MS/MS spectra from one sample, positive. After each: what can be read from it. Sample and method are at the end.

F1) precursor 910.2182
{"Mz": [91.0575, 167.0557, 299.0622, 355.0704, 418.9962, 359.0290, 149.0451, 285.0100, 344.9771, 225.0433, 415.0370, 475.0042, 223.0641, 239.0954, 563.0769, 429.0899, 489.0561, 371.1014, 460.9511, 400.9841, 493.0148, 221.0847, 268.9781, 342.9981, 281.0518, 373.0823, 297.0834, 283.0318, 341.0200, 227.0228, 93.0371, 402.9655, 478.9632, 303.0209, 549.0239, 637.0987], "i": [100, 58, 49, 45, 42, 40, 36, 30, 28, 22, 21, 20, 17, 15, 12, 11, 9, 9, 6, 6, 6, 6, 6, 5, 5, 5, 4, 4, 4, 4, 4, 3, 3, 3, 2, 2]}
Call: Reads as siloxane background ion. Estimated probability 0.95. RT 7.3 min.

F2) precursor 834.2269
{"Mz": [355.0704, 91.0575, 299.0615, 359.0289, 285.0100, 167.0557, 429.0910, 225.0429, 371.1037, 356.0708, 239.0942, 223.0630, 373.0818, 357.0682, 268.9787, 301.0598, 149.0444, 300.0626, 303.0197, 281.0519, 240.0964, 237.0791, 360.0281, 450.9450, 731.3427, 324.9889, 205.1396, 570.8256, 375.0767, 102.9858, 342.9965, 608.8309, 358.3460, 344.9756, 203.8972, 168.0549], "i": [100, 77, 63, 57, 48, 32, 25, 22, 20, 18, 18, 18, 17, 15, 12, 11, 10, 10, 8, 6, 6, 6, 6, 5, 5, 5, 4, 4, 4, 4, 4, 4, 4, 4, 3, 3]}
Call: Reads as siloxane background ion. Estimated probability 0.95. RT 7.5 min.

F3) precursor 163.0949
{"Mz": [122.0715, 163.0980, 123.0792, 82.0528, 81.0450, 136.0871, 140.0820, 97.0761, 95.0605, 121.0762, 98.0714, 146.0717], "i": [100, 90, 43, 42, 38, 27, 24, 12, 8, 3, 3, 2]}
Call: Small ions: 97.0761 C5H9N2+, 95.0605 C5H7N2+, 81.0450 C4H5N2+. Candidate ion formulas, none certain: C6H12N4Na+ (score 0.15, explains 73%). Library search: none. RT 7.6 min.

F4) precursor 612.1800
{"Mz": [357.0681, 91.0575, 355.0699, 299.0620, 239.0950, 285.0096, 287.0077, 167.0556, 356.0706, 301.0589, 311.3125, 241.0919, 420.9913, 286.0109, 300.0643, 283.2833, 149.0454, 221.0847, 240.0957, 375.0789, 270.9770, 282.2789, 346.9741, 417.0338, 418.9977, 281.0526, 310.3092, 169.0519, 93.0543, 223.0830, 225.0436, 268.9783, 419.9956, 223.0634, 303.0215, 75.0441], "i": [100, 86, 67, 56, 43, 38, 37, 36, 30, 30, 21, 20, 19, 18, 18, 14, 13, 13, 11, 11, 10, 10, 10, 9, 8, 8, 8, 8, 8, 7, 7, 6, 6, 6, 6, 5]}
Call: Reads as siloxane background ion. A better scan would help confirm this. Estimated probability 0.93. RT 7.7 min.

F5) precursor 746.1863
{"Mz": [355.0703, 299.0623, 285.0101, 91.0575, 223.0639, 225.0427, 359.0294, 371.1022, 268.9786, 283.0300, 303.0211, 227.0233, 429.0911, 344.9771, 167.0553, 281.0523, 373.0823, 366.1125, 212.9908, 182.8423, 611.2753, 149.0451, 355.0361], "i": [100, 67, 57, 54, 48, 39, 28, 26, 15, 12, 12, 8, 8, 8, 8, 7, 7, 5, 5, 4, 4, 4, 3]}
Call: Reads as siloxane background ion. Estimated probability 0.95. RT 7.9 min.

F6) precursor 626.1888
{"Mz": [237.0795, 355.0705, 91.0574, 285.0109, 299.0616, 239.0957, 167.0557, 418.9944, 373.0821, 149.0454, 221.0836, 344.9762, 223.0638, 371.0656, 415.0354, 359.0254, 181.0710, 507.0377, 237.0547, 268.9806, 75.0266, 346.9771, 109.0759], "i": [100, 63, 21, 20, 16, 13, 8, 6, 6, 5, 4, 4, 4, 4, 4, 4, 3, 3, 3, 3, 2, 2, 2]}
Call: Reads as siloxane background ion. Estimated probability 0.95. RT 7.9 min.

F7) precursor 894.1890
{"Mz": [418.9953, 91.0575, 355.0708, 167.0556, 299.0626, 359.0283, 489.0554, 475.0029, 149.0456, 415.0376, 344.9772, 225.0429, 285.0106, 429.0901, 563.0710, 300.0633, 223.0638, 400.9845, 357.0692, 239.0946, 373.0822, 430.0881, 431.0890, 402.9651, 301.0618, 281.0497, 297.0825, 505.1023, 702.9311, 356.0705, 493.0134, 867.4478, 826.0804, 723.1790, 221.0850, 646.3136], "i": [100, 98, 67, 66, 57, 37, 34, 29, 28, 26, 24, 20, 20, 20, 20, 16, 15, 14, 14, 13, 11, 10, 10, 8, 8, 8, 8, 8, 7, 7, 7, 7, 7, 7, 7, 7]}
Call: Reads as siloxane background ion. Estimated probability 0.95. RT 7.9 min.

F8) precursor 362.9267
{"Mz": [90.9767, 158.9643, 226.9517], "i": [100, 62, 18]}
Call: Reads as inorganic or metal-containing ion. Estimated probability 0.80. RT 8.1 min.

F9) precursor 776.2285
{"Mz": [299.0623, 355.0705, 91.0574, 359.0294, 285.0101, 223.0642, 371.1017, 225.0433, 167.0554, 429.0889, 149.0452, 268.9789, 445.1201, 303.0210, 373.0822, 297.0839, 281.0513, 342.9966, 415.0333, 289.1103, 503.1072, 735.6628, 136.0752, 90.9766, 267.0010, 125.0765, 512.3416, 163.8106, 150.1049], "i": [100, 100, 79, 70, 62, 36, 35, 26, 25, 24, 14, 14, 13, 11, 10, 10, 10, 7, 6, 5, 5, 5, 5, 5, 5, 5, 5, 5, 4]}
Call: Reads as siloxane background ion. Estimated probability 0.95. RT 8.1 min.

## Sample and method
Mass spectrometer: Q Exactive
Study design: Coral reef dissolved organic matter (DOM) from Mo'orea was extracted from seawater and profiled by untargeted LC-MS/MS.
Method: Q Exactive LC-MS/MS, PPL extract
Run type: blank
Project: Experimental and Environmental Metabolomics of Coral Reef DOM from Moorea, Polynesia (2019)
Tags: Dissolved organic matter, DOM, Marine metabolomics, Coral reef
